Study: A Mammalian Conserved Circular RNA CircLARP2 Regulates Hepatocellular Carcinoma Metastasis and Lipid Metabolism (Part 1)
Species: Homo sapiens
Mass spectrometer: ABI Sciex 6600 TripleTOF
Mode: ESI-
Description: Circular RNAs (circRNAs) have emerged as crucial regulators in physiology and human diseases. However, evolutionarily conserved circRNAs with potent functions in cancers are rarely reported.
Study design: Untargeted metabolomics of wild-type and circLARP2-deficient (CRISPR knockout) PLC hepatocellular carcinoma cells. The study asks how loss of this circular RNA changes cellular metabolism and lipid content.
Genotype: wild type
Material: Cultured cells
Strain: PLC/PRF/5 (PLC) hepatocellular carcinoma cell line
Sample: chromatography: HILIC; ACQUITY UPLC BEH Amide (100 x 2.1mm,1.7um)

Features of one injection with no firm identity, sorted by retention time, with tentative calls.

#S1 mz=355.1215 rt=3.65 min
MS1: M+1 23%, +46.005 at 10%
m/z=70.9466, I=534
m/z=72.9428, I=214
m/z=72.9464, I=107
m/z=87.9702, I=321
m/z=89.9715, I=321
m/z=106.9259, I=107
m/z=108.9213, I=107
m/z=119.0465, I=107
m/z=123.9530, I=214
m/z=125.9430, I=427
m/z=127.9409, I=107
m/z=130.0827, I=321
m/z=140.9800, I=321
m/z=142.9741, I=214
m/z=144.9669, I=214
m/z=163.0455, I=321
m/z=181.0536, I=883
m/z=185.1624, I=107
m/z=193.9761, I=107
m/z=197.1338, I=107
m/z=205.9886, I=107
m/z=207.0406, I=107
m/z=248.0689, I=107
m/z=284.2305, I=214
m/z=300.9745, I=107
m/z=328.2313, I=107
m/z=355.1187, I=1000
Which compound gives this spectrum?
Ion formula probably C20H19O6-. This scan alone may not settle the call. Much of the strong signal is not assigned to this ion.

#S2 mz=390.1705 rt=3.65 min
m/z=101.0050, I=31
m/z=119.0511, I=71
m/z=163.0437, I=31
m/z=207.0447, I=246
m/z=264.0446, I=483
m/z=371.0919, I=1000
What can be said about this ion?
Ion formula probably C16H28N3O6S-. Another ion of the same compound would help confirm this. Much of the strong signal is not assigned to this ion.

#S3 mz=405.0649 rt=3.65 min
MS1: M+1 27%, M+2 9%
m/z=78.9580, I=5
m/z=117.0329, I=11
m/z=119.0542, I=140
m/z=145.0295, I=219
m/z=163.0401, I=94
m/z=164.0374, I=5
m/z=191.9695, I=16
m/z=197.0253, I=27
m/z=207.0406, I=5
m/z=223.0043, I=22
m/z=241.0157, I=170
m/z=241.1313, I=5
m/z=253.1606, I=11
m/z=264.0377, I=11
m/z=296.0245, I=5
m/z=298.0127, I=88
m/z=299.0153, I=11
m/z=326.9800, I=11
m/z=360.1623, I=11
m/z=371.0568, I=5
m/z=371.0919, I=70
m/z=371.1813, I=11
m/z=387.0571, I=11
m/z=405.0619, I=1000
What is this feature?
No annotation.

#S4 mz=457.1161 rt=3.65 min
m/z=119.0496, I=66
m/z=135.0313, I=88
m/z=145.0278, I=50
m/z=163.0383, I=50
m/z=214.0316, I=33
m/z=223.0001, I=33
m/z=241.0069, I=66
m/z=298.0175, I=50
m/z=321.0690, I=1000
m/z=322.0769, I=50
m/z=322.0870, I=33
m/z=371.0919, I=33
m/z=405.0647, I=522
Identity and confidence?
Ion formula probably C18H22ClN4O8-. Another ion of the same compound would help confirm this. Much of the strong signal is not assigned to this ion.

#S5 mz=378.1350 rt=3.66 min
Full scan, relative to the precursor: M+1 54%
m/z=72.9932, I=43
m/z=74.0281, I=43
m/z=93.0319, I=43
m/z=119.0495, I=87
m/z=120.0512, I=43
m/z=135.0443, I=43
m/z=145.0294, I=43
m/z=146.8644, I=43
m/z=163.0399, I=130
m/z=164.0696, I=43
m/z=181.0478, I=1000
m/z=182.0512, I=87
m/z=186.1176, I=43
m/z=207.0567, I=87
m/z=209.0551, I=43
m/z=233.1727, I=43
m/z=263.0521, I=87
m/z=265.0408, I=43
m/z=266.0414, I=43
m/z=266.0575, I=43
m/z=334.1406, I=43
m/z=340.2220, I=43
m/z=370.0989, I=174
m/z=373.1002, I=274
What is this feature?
Ion formula probably C22H20NO5-. This scan alone may not settle the call. Much of the strong signal is not assigned to this ion.

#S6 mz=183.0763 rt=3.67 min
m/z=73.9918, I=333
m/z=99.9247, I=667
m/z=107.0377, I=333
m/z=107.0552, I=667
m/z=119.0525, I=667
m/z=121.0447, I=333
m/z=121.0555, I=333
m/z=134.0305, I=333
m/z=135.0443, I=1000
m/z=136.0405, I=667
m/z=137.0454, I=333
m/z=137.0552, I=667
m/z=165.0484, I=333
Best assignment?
Ion formula probably C8H11N2O3-. Possibly formed in the source. Much of the strong signal is not assigned to this ion. The spectrum may be mixed.

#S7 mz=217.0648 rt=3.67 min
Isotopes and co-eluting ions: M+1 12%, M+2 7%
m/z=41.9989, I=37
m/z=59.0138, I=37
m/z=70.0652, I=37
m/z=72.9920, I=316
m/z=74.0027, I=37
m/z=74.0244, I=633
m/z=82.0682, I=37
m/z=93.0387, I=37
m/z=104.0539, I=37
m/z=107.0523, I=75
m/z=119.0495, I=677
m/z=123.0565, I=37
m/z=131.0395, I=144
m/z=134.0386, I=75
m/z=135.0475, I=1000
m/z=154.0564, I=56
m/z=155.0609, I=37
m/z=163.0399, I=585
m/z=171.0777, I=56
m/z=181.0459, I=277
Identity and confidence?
C8H13N2O3S-; most likely C8H14N2O3S as [M-H]-. No structure assigned. Likely class: Carboxylic acids and derivatives. This scan alone may not settle the call.
Chance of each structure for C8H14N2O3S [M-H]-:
CC1(C)SCNC1C(=O)NCC(=O)O (in silico), p=0.13
something else, p=0.87
Assigned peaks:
72.9920 = C2HO3-
74.0244 = C2H4NO2-
107.0523 = C4H11OS-
119.0495 = C8H7O- (loss of H6N2O2S)
135.0475 = C5H11O2S- (loss of C3H2N2O)
171.0777 = C7H11N2O3- (loss of CH2S)

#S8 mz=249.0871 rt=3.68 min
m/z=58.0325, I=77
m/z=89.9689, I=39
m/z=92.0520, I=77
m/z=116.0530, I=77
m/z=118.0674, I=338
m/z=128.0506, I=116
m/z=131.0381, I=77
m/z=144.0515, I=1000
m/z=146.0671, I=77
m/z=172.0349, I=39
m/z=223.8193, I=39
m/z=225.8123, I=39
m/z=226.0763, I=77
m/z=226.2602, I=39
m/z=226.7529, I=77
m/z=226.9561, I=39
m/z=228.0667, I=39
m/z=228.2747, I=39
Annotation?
Ion formula C12H13N2O4-; adduct and structure open. This scan alone may not settle the call. Much of the strong signal is not assigned to this ion.

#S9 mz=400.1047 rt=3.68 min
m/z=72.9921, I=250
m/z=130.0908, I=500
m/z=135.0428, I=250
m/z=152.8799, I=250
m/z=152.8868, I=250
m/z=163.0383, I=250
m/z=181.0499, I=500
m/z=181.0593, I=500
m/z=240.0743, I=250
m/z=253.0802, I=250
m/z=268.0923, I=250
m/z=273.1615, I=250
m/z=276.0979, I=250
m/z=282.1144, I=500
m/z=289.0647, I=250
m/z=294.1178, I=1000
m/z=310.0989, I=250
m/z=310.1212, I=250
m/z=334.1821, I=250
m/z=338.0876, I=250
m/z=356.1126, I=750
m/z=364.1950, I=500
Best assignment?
Ion formula probably C20H18NO8-. This scan alone may not settle the call. Much of the strong signal is not assigned to this ion.

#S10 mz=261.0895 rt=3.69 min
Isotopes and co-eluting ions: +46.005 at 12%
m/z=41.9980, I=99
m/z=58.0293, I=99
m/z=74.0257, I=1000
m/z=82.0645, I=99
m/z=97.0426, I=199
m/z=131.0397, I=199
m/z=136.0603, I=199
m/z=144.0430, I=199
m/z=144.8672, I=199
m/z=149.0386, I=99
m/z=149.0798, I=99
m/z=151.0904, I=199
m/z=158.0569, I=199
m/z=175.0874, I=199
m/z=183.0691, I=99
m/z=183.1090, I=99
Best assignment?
Fragments with one fitting formula: 74.0257 C2H4NO2-, 58.0293 C2H4NO-. Commonly read as 74.0257 (glycinate), though other structures fit.

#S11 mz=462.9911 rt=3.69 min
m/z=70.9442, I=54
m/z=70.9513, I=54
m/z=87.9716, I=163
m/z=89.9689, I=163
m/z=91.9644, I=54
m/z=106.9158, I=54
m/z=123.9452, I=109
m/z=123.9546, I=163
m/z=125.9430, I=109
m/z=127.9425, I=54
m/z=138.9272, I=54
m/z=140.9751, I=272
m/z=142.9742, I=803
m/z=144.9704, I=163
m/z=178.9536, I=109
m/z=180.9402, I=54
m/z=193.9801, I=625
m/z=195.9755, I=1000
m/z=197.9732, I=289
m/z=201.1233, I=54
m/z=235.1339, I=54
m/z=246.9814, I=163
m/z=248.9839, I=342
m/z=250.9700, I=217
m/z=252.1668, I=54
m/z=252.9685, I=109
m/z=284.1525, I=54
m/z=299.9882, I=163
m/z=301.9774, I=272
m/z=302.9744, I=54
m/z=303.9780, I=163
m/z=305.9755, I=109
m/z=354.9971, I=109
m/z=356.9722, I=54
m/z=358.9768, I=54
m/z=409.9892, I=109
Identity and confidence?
Likely inorganic or metal-containing ion. The spectrum may be mixed.

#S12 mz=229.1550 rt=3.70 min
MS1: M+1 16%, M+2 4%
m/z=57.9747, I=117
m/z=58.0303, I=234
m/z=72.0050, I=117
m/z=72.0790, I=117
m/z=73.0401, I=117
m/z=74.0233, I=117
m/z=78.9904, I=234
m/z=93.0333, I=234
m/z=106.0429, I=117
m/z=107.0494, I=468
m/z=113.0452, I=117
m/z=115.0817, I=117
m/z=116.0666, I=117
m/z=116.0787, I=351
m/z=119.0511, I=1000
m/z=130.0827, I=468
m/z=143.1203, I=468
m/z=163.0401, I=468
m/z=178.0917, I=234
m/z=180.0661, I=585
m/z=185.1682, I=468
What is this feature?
Fragments with one fitting formula: 73.0401 C2H5N2O-, 58.0303 C2H4NO-.

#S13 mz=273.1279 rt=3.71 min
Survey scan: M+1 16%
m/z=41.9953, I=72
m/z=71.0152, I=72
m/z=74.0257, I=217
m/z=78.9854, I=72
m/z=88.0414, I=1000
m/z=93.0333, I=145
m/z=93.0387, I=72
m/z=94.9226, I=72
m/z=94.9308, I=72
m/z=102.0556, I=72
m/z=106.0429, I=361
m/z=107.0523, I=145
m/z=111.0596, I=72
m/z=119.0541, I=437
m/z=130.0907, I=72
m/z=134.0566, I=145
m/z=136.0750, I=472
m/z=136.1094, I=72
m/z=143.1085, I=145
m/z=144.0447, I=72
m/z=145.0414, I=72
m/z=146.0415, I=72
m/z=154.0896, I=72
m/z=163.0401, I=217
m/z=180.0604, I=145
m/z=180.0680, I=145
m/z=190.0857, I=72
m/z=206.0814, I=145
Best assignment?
Fragments with one fitting formula: 143.1085 C8H15O2-, 102.0556 C4H8NO2-, 88.0414 C3H6NO2-, 74.0257 C2H4NO2-, 71.0152 C3H3O2-. Commonly read as 74.0257 (glycinate), though other structures fit.

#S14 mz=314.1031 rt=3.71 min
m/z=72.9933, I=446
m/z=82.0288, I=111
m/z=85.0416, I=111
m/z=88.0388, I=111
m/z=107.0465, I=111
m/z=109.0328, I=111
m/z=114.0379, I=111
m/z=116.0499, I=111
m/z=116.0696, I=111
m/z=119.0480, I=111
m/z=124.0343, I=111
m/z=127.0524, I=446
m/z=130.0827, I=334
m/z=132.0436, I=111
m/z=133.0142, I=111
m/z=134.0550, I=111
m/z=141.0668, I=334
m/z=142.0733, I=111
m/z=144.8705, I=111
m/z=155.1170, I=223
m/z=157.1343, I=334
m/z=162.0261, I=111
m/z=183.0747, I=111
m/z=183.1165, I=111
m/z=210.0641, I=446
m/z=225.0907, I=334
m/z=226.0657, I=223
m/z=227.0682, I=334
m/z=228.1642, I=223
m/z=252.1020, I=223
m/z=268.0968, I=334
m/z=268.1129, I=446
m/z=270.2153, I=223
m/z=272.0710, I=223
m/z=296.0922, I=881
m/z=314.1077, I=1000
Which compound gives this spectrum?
Mass differences fit H2O to 296.0922, CH2O2 to 268.0968. Fragments with one fitting formula: 85.0416 C3H5N2O-, 72.9933 C2HO3-. Formula candidates: C9H20N3O7S- 0.25.

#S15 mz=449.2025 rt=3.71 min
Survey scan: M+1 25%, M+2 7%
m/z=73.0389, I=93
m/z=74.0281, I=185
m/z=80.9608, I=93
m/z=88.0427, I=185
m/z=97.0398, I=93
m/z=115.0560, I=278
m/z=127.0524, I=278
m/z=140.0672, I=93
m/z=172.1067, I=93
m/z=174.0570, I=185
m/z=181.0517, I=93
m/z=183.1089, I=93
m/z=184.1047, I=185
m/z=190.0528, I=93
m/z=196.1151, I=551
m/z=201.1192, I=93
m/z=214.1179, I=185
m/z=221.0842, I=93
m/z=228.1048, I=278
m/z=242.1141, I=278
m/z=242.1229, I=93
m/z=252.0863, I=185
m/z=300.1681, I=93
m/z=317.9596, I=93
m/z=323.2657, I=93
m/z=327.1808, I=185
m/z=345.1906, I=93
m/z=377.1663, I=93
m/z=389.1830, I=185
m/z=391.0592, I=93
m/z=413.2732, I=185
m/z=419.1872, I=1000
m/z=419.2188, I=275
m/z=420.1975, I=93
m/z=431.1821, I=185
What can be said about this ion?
Mass differences fit C2H4O2 to 389.1830. Fragments with one fitting formula: 115.0560 C9H7-.

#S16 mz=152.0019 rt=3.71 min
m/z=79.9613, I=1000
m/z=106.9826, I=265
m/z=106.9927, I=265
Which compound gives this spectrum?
C3H6NO4S-; most likely C3H7NO4S as [M-H]-. No structure assigned. Much of the strong signal is not assigned to this ion.
